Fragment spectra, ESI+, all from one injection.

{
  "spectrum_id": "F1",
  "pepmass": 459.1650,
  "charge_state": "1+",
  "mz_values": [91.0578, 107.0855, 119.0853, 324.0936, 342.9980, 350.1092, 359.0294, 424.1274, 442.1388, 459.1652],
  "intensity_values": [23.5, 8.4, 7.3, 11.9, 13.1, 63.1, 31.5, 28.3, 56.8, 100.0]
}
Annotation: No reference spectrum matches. Formula: undetermined. Losses from the precursor: NH3 to 442.1388, H2O + NH3 to 424.1274. By mass alone: 119.0853 C9H11+, 107.0855 C8H11+. RT = 456 s

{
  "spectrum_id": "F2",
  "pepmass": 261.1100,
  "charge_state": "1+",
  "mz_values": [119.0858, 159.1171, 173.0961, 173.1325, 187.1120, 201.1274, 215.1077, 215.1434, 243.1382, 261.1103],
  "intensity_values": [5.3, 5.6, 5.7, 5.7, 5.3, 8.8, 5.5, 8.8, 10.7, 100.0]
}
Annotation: C13H18NaO4+; most likely C13H18O4 as [M+Na]+. No structure assigned. Estimated probability 0.88. RT = 446 s

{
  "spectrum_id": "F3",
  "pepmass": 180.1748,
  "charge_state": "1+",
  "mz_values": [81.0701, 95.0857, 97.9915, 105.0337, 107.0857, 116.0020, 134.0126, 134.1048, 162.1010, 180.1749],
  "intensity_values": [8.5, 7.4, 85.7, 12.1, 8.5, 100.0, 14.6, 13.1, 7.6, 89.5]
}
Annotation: The ion is C12H22N+. A better scan would help confirm this. Some main peaks are unassigned, so the spectrum may be mixed. RT = 446 s

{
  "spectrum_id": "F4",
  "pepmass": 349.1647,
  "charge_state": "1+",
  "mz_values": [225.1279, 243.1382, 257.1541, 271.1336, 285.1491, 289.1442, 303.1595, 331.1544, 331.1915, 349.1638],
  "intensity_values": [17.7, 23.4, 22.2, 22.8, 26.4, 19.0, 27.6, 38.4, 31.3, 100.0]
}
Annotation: Assigned ions: 331.1544 C19H23O5+, 303.1595 C18H23O4+, 285.1491 C18H21O3+, 243.1382 C16H19O2+. C19H25O6+; most likely C19H24O6 as [M+H]+. No structure assigned. Estimated probability 0.87. RT = 437 s

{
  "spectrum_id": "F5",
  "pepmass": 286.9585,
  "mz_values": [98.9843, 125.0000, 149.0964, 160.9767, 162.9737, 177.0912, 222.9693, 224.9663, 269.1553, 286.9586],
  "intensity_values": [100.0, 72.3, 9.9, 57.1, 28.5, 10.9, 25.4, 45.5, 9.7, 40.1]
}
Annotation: [M+H]+ of C6H12Cl3O4P, probably Tris(2-chloroethyl) phosphate, O=P(OCCCl)(OCCCl)OCCCl. What was isolated is the M+2 isotope of that ion. Estimated probability 0.71. RT = 447 s

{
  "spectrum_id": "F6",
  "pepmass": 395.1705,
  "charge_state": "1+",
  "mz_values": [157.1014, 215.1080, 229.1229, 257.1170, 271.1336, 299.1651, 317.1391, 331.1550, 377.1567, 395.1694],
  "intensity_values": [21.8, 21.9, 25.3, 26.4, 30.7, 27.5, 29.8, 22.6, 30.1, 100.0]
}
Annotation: Main product ions: 317.1391 C18H21O5+, 271.1336 C17H19O3+. C20H27O8+; most likely C20H26O8 as [M+H]+. No structure assigned. Estimated probability 0.83. RT = 434 s

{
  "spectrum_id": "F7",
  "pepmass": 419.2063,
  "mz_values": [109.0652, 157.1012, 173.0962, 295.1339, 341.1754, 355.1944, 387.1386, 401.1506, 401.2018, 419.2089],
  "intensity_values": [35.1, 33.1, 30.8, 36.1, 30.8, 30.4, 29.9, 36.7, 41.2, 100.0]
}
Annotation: Fragment formulas: 341.1754 C21H25O4+, 173.0962 C12H13O+, 157.1012 C12H13+, 109.0652 C7H9O+. Tentative composition C23H31O7+. Estimated probability 0.80. RT = 435 s

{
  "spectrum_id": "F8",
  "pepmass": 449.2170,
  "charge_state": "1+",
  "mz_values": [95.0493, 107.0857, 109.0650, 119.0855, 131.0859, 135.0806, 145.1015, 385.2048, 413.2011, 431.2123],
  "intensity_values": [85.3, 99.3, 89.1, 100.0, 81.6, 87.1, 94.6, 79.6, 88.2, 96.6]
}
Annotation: C24H33O8+; most likely C24H32O8 as [M+H]+. No structure assigned. A better scan would help confirm this. Estimated probability 0.77. RT = 440 s.
Candidates for C24H32O8 [M+H]+, with the chance of each: Atranone H, CC1=CCC2C(C)(CCC(C)=C3OC(=O)C4C3C1OC4(C)O)OC(=O)C(=O)C2(O)C(C)C: 0.13; something else: 0.87

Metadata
Source given for the study: environmental samples
Acquired on: Q Exactive
Study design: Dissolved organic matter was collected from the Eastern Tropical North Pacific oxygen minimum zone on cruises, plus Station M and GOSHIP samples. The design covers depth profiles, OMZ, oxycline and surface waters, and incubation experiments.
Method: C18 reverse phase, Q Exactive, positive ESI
Extract: solid phase extraction (PPL), methanol
Material: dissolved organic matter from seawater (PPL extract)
Dataset: Lab ETNP 2017 and 2018
